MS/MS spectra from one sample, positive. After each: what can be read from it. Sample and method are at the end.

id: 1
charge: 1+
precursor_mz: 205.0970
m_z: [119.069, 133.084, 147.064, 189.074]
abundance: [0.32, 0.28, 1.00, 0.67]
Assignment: Reads as siloxane background ion. Confidence 0.95. Eluted at 5.8 min. Energy setting: 50.

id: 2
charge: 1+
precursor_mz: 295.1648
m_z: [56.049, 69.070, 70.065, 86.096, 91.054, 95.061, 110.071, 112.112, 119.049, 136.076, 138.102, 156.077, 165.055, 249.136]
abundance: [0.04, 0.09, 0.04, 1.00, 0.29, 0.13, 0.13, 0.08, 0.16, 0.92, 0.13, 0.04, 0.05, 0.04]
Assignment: Tentatively H-Tyr-Ile-OH, CCC(C)C(NC(=O)C(N)Cc1ccc(O)cc1)C(=O)O or a related isomer (C15H22N2O4, [M+H]+). Likely class: Carboxylic acids and derivatives. Confidence 0.61. Eluted at 5.8 min. Energy setting: 50.
Possible structures for C15H22N2O4 [M+H]+ (probability): H-Tyr-Ile-OH, CCC(C)C(NC(=O)C(N)Cc1ccc(O)cc1)C(=O)O: 0.25; H-Tyr-Leu-OH, CC(C)CC(NC(=O)C(N)Cc1ccc(O)cc1)C(=O)O: 0.07; not listed: 0.68
Peak formulas, by exact mass: 165.055 = C9H9O3+; 136.076 = C8H10NO+; 119.049 = C8H7O+; 112.112 = C7H14N+; 95.061 = C5H7N2+; 91.054 = C7H7+; 86.096 = C5H12N+; 70.065 = C4H8N+; 69.070 = C5H9+; 56.049 = C3H6N+

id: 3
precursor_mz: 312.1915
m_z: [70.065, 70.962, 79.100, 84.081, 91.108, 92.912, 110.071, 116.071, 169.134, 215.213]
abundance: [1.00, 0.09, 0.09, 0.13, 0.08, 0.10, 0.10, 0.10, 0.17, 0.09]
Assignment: Tentative composition C15H26N3O4+. Confidence 0.83. Eluted at 5.8 min. Energy setting: 50.
Possible structures for C15H25N3O4 [M+H]+ (probability): Pro-Val-Pro, CC(C)C(NC(=O)C1CCCN1)C(=O)N1CCCC1C(=O)O: 0.11; Val-pro-pro, CC(C)C(N)C(=O)N1CCCC1C(=O)N1CCCC1C(=O)O: 0.07; Pro-Pro-Val, CC(C)C(NC(=O)C1CCCN1C(=O)C1CCCN1)C(=O)O: 0.04; not listed: 0.78
Peak formulas, by exact mass: 169.134 = C9H17N2O+; 116.071 = C5H10NO2+; 110.071 = C5H8N3+; 84.081 = C5H10N+; 70.065 = C4H8N+

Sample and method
Mass spectrometer: Thermo Orbitrap Exploris 240
Run type: pooled QC
Sample: material: Bacterial cells
Title: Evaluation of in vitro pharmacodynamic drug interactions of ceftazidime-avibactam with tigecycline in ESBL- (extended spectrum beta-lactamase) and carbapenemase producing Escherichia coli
